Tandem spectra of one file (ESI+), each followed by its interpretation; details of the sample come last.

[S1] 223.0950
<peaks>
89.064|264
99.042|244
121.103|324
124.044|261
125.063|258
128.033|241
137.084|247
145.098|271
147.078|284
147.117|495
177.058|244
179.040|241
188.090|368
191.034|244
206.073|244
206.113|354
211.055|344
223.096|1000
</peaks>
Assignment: Tentative composition C10H16NaO4+. Another ion of the same compound would help confirm this. Much of the strong signal is not assigned to this ion. RT = 2.6 min

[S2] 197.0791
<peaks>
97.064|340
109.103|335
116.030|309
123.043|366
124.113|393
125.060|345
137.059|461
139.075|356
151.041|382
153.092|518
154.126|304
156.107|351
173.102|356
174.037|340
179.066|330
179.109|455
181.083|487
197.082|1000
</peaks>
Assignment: Mass differences fit C2H4O2 to 137.059. Fragments with one fitting formula: 125.060 C7H9O2+. No formula scored well. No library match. RT = 2.4 min

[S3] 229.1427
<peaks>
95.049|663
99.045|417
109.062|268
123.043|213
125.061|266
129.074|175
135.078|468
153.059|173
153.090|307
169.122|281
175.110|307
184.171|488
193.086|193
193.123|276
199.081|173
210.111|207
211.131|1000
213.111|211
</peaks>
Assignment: Tentative composition C12H21O4+. Much of the strong signal is not assigned to this ion. RT = 2.7 min

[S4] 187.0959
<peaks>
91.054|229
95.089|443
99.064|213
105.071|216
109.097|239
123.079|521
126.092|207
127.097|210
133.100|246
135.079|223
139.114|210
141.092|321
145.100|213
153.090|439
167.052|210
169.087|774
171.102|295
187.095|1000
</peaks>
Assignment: Mass differences fit CH2O2 + H2O to 123.079. Fragments with one fitting formula: 171.102 C9H15O3+, 141.092 C8H13O2+, 126.092 C7H12NO+. No formula scored well. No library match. RT = 2.8 min

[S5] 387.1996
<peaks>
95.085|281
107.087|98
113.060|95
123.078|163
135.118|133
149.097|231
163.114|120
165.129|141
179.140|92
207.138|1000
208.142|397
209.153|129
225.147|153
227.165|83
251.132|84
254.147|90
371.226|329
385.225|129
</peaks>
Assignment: Tentative composition C19H31O8+. RT = 2.7 min.
Ranked candidates for C19H30O8 [M+H]+: 0.18 Macarangioside D, CC(C=CC1C(CO)=CC(=O)CC1(C)C)OC1OC(CO)C(O)C(O)C1O | 0.10 CC(=O)C=CC12OC1(C)CC(OC1OC(CO)C(O)C(O)C1O)CC2(C)C | 0.03 CC(=O)C=CC1=C(C)C(OC2OC(CO)C(O)C(O)C2O)C(O)CC1(C)C | 0.69 none of these
Assigned peaks: 227.165 C13H23O3+ loss of C6H8O5 | 225.147 C13H21O3+ loss of C6H10O5 | 209.153 C13H21O2+ loss of C6H10O6 | 207.138 C13H19O2+ loss of C6H12O6 | 149.097 C10H13O+ | 113.060 C6H9O2+ | 95.085 C7H11+

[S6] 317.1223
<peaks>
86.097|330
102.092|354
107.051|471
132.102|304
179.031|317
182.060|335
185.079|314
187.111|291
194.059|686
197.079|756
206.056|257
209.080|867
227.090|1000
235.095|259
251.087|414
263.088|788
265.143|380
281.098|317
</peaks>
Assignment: Mass differences fit C5H8O4 to 185.079. Fragments with one fitting formula: 132.102 C6H14NO2+, 86.097 C5H12N+. Possible markers: 86.097 (leucine or isoleucine immonium). No formula scored well. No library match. RT = 2.6 min

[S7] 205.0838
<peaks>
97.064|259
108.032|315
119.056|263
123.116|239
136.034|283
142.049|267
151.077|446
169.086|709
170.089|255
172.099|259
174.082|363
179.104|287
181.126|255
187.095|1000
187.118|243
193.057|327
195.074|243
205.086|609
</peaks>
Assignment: No formula scored well. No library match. RT = 2.4 min

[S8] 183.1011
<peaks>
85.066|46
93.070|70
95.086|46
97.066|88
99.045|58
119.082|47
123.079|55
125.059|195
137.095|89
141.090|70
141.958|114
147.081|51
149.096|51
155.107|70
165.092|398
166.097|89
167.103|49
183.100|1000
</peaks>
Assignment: Likely formula C10H14O3 ([M+H]+, ion C10H15O3+). RT = 2.4 min.
Assigned peaks: 183.100 C10H15O3+ precursor | 165.092 C10H13O2+ loss of H2O | 155.107 C9H15O2+ loss of CO | 147.081 C10H11O+ loss of 2 H2O | 141.090 C8H13O2+ loss of C2H2O | 125.059 C7H9O2+ loss of C3H6O | 99.045 C5H7O2+ loss of C5H8O | 95.086 C7H11+ loss of C3H4O3 | 93.070 C7H9+ loss of C3H6O3

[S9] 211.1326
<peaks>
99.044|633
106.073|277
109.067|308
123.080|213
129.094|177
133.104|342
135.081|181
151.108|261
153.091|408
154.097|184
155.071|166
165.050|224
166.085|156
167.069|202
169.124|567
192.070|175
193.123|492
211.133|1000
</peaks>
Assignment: The ion is C12H19O3+. Much of the strong signal is not assigned to this ion. RT = 2.7 min

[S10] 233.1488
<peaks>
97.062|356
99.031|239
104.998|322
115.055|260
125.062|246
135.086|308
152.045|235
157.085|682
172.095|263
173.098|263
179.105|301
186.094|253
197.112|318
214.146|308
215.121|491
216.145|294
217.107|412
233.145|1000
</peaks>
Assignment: No formula scored well. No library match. RT = 2.5 min

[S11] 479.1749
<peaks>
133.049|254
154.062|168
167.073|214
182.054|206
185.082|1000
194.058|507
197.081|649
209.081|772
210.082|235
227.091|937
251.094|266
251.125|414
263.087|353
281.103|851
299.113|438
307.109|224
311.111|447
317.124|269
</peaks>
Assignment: Likely Kelampayoside A, COc1cc(OC2OC(COC3OCC(O)(CO)C3O)C(O)C(O)C2O)cc(OC)c1OC or a close isomer (C20H30O13, [M+H]+). RT = 2.6 min.
Ranked candidates for C20H30O13 [M+H]+: 0.23 Kelampayoside A, COc1cc(OC2OC(COC3OCC(O)(CO)C3O)C(O)C(O)C2O)cc(OC)c1OC | 0.03 COc1cc(OC2OC(COC3OCC(O)C(O)C3O)C(O)C(O)C2O)cc(OC)c1OC | 0.74 none of these
Assigned peaks: 317.124 C14H21O8+ loss of C6H10O5 | 311.111 C15H19O7+ loss of C5H12O6 | 299.113 C14H19O7+ loss of C6H12O6 | 281.103 C14H17O6+ loss of C6H14O7 | 227.091 C11H15O5+ | 209.081 C11H13O4+ | 197.081 C10H13O4+ | 194.058 C10H10O4+• | 185.082 C9H13O4+ | 154.062 C8H10O3+• | 133.049 C5H9O4+

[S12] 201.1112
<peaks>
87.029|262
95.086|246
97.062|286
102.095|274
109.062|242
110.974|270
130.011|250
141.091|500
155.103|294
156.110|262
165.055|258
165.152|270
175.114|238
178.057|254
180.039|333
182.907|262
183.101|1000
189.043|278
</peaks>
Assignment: Tentative composition C10H17O4+. Much of the strong signal is not assigned to this ion. RT = 2.3 min

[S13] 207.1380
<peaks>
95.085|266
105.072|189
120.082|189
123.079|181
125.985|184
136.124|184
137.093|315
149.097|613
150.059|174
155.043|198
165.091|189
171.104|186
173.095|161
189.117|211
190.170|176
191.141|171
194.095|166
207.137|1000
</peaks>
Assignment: Mass differences fit C3H6 to 165.091. Fragments with one fitting formula: 149.097 C10H13O+. No formula scored well. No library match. RT = 2.7 min

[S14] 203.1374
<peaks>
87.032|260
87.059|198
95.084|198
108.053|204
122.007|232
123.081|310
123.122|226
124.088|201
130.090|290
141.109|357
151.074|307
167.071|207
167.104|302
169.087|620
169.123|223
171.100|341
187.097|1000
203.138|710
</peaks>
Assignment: No formula scored well. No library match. RT = 2.5 min

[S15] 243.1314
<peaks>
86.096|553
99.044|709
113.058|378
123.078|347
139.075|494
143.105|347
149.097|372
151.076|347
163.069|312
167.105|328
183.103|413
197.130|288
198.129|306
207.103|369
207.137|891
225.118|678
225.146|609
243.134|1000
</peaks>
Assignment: Fragments with one fitting formula: 86.096 C5H12N+. Possible markers: 86.096 (leucine or isoleucine immonium). No formula scored well. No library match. RT = 2.6 min

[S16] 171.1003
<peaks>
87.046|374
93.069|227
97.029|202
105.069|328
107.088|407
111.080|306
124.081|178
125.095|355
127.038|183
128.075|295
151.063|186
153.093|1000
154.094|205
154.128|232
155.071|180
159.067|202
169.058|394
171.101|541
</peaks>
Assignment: Tentative composition C9H15O3+. A better scan would help confirm this. RT = 2.7 min

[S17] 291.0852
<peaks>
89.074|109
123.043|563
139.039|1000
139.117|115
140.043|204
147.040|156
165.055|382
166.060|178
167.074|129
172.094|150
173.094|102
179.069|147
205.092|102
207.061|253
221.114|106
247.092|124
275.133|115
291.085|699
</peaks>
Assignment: The ion is C15H15O6+. RT = 2.5 min

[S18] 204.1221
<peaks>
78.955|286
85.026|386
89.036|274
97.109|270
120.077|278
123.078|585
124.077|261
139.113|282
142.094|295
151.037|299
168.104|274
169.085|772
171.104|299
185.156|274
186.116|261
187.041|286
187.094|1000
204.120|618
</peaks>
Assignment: Mass differences fit NH3 to 187.094, H2O + NH3 to 169.085. Fragments with one fitting formula: 139.113 C9H15O+. No formula scored well. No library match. RT = 2.5 min

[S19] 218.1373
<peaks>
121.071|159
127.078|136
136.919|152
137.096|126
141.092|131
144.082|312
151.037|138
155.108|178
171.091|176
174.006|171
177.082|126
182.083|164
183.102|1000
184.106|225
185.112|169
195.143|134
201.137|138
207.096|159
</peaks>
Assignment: The ion is C10H20NO4+. A better scan would help confirm this. RT = 2.3 min

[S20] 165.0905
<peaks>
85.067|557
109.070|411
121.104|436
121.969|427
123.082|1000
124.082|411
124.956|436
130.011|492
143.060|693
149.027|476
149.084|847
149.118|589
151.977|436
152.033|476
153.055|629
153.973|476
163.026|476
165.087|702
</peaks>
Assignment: No formula scored well. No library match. RT = 2.3 min

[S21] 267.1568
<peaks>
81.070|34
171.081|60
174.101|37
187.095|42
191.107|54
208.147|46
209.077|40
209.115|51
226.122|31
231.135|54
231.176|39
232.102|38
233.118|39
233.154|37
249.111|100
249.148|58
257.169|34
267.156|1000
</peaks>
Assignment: Tentative composition C13H24NaO4+. This spectrum alone may not be enough to confirm it. RT = 2.8 min

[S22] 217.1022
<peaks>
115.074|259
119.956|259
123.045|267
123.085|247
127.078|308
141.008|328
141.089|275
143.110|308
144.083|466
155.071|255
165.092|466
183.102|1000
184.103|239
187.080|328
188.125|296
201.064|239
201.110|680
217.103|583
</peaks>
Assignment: No formula scored well. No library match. RT = 2.3 min

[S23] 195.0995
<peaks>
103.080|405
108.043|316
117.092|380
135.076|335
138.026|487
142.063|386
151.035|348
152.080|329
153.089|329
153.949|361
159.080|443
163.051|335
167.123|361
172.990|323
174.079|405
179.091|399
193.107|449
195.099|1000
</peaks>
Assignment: Mass differences fit C2H2O to 153.089. Fragments with one fitting formula: 117.092 C6H13O2+. No formula scored well. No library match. RT = 2.4 min

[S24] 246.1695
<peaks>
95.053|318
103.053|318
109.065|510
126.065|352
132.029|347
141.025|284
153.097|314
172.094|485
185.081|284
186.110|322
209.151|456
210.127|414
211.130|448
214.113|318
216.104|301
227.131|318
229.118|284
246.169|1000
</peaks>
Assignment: Tentative composition C12H24NO4+. Much of the strong signal is not assigned to this ion. RT = 2.3 min

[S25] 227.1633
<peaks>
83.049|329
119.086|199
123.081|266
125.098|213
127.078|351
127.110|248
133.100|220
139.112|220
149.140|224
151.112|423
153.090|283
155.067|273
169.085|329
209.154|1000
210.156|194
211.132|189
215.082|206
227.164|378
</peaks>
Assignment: Tentative composition C13H23O3+. RT = 2.8 min

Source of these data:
Species: Homo sapiens
Instrument: maXis
Sample metadata: material: skin of right hand
Dataset: Amazon urbanization skin and environmental samples
